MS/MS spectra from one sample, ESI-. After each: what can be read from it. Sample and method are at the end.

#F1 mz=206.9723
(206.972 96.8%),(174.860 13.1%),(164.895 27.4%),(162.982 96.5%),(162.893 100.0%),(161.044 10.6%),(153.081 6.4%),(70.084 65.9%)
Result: Reads as inorganic or metal-containing ion. Estimated probability 0.80. The spectrum may be mixed. tR 431 s. Energy setting: 21.5.

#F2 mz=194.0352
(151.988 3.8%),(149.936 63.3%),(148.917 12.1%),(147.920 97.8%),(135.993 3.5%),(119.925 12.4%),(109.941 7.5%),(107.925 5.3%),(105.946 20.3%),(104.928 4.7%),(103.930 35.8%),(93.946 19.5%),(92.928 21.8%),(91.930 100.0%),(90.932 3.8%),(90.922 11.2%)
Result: Reads as inorganic or metal-containing ion. Estimated probability 0.80. The spectrum may be mixed. tR 431 s. Energy setting: 21.5.

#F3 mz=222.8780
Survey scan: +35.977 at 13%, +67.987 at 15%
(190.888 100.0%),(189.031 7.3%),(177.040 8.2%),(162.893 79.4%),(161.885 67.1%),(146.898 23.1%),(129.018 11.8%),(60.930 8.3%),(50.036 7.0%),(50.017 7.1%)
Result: Reads as inorganic or metal-containing ion. Estimated probability 0.80. tR 431 s. Energy setting: 21.5.

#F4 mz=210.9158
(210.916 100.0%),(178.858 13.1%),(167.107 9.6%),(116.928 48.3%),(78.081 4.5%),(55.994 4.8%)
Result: Reads as inorganic or metal-containing ion. A better scan would help confirm this. Estimated probability 0.78. tR 431 s. Energy setting: 21.5.

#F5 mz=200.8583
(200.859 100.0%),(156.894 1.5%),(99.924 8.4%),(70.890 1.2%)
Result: Reads as inorganic or metal-containing ion. Estimated probability 0.80. tR 432 s. Energy setting: 21.5.

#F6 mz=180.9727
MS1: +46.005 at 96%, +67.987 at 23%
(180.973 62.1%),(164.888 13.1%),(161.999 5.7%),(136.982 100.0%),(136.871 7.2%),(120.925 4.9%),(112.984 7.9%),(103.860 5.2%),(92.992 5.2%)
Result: Reads as inorganic or metal-containing ion. Estimated probability 0.80. tR 433 s. Energy setting: 21.5.

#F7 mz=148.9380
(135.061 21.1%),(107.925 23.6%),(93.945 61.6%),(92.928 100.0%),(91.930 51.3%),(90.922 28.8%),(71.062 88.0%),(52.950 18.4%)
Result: Reads as inorganic or metal-containing ion. Estimated probability 0.80. The spectrum may be mixed. tR 433 s. Energy setting: 21.5.

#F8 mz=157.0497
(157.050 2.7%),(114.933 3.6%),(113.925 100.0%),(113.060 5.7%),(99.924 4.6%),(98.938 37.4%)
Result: Reads as inorganic or metal-containing ion. Estimated probability 0.80. The spectrum may be mixed. tR 433 s. Energy setting: 21.5.

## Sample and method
Source: Solanum lycopersicum
Acquired on: Thermo Q Exactive Plus Orbitrap
Treatment: control (no waterlogging)
Material: roots
Extract: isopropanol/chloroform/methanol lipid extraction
Strain: Moneymaker
Method: C30 reversed phase, negative mode
Sample: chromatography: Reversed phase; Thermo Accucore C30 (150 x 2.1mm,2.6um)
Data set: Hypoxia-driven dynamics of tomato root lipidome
